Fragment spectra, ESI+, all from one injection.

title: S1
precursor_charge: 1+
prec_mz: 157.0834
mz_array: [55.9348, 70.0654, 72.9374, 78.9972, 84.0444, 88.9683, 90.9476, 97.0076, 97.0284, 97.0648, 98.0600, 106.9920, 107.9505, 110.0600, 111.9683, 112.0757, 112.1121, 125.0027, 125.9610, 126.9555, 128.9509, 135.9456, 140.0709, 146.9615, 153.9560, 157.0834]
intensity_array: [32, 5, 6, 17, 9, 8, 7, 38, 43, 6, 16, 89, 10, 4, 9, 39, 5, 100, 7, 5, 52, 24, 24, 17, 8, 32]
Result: Best ion formula, uncertain: C6H14NaO3+. This scan alone may not settle the call. Some main peaks are unassigned, so the spectrum may be mixed. Retention 37 s.

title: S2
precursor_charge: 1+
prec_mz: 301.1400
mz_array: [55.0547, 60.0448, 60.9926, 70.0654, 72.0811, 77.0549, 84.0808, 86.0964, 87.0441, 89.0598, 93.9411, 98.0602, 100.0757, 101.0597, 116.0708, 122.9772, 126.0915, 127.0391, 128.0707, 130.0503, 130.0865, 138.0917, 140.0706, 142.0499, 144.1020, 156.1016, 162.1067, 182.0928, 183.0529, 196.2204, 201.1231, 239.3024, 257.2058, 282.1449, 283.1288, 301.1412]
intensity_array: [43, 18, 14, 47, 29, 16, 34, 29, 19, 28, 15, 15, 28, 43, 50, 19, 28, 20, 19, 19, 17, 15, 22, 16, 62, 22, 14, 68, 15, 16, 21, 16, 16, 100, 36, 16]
label: ["C4H7+", "C2H6NO+", "CHO3+", "C4H8N+", "C4H10N+", null, "C5H10N+", "C5H12N+", "C4H7O2+", "C4H9O2+", null, "C5H8NO+", "C5H10NO+", "C5H9O2+", "C5H10NO2+", null, "C7H12NO+", "C6H7O3+", "C6H10NO2+", "C5H8NO3+", "C6H12NO2+", "C8H12NO+", "C7H10NO2+", "C6H8NO3+", "C7H14NO2+", "C8H14NO2+", null, null, "C8H9NO4+•", null, "C9H17N2O3+", null, null, null, "C13H19N2O5+ loss of H2O", "precursor"]
Result: Best ion formula, uncertain: C13H21N2O6+. This scan alone may not settle the call. Retention 38 s.

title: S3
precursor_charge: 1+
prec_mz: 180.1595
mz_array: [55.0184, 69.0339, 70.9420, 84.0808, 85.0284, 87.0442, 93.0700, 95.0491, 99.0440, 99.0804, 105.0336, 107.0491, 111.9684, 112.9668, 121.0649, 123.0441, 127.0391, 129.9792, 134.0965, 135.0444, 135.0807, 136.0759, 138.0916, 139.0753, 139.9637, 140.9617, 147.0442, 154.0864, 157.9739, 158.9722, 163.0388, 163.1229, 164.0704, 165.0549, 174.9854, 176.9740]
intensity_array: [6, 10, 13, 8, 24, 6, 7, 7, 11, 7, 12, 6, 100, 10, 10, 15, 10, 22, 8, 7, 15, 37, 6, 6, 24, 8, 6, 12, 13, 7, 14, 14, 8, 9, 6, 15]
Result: Reads as inorganic or metal-containing ion. This scan alone may not settle the call. Retention 38 s.

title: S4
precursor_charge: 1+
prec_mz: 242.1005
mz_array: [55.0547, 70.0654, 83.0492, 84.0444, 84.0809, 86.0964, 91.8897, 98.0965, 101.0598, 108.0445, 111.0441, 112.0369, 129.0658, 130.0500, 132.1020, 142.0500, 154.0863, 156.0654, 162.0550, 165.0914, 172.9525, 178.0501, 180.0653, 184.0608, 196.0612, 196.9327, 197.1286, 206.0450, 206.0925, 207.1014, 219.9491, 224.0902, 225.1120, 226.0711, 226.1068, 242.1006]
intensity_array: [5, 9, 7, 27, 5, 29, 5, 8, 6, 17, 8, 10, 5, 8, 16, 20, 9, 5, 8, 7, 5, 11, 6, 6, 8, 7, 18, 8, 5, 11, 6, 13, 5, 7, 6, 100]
label: ["C4H7+", "C4H8N+", "C5H7O+", "C4H6NO+", "C5H10N+", "C5H12N+", null, "C6H12N+", "C5H9O2+", "C6H6NO+", "C6H7O2+", "C3H7NNaO2+", null, "C5H8NO3+", "C6H14NO2+", "C6H8NO3+", "C8H12NO2+ loss of CH5NaO3", "C7H10NO3+ loss of C2H7NaO2", null, null, null, null, null, null, null, null, null, null, null, null, null, "C9H15NNaO4+ loss of H2O", null, null, null, "precursor"]
Result: Tentatively pantothenic acid, CC(C)(CO)C(O)C(=O)NCCC(=O)O (C9H17NO5, [M+Na]+). This scan alone may not settle the call. Retention 39 s.
Ranked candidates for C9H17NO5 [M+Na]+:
pantothenic acid, CC(C)(CO)C(O)C(=O)NCCC(=O)O, p=0.51
not listed, p=0.49

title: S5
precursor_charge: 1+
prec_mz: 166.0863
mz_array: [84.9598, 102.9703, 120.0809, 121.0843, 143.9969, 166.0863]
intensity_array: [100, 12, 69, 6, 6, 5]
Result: [M+H]+ of C9H11NO2, probably Phenylalanine, NC(Cc1ccccc1)C(=O)O. Some main peaks are unassigned, so the spectrum may be mixed. Retention 40 s.

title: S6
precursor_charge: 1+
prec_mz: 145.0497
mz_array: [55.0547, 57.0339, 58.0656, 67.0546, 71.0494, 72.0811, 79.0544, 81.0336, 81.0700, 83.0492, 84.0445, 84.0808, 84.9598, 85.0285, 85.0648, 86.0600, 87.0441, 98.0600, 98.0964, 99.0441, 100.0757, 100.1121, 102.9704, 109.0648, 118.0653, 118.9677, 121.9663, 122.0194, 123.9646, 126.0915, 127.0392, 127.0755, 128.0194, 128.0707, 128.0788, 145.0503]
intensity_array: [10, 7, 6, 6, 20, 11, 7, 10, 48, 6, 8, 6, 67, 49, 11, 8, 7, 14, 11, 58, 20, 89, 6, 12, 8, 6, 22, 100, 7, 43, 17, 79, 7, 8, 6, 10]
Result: Best ion formula, uncertain: C6H9O4+. Some main peaks are unassigned, so the spectrum may be mixed. Retention 40 s.

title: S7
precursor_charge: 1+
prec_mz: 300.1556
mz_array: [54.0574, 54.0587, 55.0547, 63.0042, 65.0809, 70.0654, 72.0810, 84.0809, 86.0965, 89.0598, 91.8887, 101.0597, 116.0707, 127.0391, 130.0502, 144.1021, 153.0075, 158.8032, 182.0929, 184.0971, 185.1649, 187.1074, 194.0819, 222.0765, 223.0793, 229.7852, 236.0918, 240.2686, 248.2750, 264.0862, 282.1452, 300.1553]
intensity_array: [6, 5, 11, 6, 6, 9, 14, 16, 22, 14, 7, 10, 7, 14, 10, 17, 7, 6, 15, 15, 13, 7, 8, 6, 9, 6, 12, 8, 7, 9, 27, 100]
label: [null, null, "C4H7+", null, null, "C4H8N+", "C4H10N+", "C5H10N+", "C5H12N+", "C4H9O2+", null, "C5H9O2+", "C5H10NO2+", "C6H7O3+", "C5H8NO3+", "C7H14NO2+", null, null, "C8H12N3O2+", "C9H14NO3+", "C10H21N2O+", "C8H15N2O3+", "C10H12NO3+", "C11H12NO4+ loss of C2H10N2O", null, null, "C12H14NO4+ loss of CH8N2O", null, null, null, "C13H20N3O4+ loss of H2O", "precursor"]
Result: Best ion formula, uncertain: C13H22N3O5+. This scan alone may not settle the call. Retention 40 s.

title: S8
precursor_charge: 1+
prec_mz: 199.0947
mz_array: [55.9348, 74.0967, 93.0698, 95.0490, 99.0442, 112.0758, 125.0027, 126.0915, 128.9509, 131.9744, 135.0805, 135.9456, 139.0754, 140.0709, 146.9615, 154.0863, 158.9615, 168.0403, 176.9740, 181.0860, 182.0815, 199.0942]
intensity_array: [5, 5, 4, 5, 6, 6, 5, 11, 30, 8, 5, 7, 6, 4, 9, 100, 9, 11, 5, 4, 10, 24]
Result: Best ion formula, uncertain: C8H16NaO4+. This ion alone may not settle the call. Some main peaks are unassigned, so the spectrum may be mixed. Retention 41 s.

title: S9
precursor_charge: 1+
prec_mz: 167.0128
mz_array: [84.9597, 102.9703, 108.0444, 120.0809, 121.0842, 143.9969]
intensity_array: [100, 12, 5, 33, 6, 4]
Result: Reads as calcium adduct ion (CaC5H7N2O2+). Retention 41 s.

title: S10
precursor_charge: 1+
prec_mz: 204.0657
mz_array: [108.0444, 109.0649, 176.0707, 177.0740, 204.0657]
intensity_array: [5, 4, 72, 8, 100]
label: ["C6H6NO+ loss of C5H4O2", null, "C10H10NO2+ loss of CO", null, "precursor"]
Result: Best ion formula, uncertain: C11H10NO3+. Retention 42 s.

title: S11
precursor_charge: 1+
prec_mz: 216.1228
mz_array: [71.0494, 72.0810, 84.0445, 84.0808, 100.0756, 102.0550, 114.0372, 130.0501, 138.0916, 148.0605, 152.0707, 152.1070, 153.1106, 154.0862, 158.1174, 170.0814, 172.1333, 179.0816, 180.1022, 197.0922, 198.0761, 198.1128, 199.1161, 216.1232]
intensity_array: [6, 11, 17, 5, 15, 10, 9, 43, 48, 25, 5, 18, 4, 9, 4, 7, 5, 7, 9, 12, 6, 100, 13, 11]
label: ["C4H7O+", "C4H10N+", "C4H6NO+", "C5H10N+", "C5H10NO+", "C4H8NO2+", null, "C5H8NO3+ loss of C5H10O", "C8H12NO+ loss of C2H6O3", "C5H10NO4+ loss of C5H8", "C8H10NO2+ loss of C2H8O2", "C9H14NO+ loss of CH2O2 + H2O", null, "C8H12NO2+ loss of C2H6O2", "C8H16NO2+ loss of C2H2O2", "C8H12NO3+ loss of C2H6O", "C9H18NO2+ loss of CO2", null, "C10H14NO2+ loss of 2 H2O", null, null, "C10H16NO3+ loss of H2O", null, "precursor"]
Result: C10H18NO4+; most likely C10H17NO4 as [M+H]+. No structure assigned. Retention 43 s.
Ranked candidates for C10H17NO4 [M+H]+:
2-(cyclopentylamino)pentanedioic acid, O=C(O)CCC(NC1CCCC1)C(=O)O, p=0.19
not listed, p=0.81

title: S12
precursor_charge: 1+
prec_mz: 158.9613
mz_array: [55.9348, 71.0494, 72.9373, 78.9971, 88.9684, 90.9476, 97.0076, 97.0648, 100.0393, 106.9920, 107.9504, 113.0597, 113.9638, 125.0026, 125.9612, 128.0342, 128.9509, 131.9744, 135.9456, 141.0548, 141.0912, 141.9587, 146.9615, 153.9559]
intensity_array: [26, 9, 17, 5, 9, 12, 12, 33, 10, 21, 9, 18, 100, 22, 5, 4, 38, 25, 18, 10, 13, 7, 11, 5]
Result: Reads as inorganic or metal-containing ion. Retention 43 s.

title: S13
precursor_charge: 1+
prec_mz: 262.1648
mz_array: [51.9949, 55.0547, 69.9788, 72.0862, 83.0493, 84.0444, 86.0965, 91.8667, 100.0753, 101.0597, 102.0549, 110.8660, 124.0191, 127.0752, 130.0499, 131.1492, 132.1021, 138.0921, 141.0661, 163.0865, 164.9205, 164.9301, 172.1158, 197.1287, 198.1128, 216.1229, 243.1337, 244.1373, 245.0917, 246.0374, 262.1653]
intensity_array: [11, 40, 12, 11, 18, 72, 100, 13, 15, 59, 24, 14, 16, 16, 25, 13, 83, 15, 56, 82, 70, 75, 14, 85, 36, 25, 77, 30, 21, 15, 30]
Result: Best ion formula, uncertain: C12H24NO5+. Retention 44 s.

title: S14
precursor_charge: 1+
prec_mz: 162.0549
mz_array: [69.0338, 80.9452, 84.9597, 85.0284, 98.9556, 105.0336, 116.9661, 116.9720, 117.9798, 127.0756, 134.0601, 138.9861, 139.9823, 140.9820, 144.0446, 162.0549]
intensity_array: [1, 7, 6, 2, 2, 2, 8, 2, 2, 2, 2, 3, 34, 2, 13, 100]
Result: Best ion formula, uncertain: C9H8NO2+. Retention 44 s.

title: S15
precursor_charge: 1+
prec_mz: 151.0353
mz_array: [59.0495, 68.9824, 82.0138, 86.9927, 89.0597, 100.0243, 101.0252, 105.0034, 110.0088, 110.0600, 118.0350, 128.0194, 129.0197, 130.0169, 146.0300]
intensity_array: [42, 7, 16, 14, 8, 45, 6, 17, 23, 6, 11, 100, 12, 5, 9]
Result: Reads as magnesium adduct ion (MgC5H7N2O2+). This scan alone may not settle the call. Retention 45 s.

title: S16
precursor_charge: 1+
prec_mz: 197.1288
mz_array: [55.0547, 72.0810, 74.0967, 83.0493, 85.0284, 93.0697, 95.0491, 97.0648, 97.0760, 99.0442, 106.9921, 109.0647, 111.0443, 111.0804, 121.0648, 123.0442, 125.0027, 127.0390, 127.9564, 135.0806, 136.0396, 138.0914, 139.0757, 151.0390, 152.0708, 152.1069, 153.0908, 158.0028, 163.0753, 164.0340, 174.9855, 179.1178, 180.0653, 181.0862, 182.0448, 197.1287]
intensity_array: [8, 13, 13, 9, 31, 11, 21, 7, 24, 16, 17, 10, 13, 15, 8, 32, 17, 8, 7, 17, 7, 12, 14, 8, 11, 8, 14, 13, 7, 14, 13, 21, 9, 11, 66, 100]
label: ["C4H7+", "C4H10N+", "C4H12N+", "C5H7O+", "C4H5O2+", "C7H9+", "C6H7O+", "C6H9O+", "C5H9N2+", "C5H7O2+ loss of C5H10N2", null, "C7H9O+ loss of C3H8N2O", "C6H7O2+ loss of C4H10N2", "C7H11O+ loss of C3H6N2O", "C8H9O+ loss of C2H8N2O", "C7H7O2+ loss of C3H10N2", null, null, null, "C9H11O+ loss of CH6N2O", null, "C8H12NO+ loss of C2H5NO", "C8H11O2+ loss of C2H6N2", null, "C8H10NO2+ loss of C2H7N", "C9H14NO+ loss of CH3NO", "C9H13O2+ loss of CH4N2", null, null, null, null, "C10H15N2O+ loss of H2O", null, null, null, "precursor"]
Result: Best ion formula, uncertain: C10H17N2O2+. This scan alone may not settle the call. Retention 45 s.
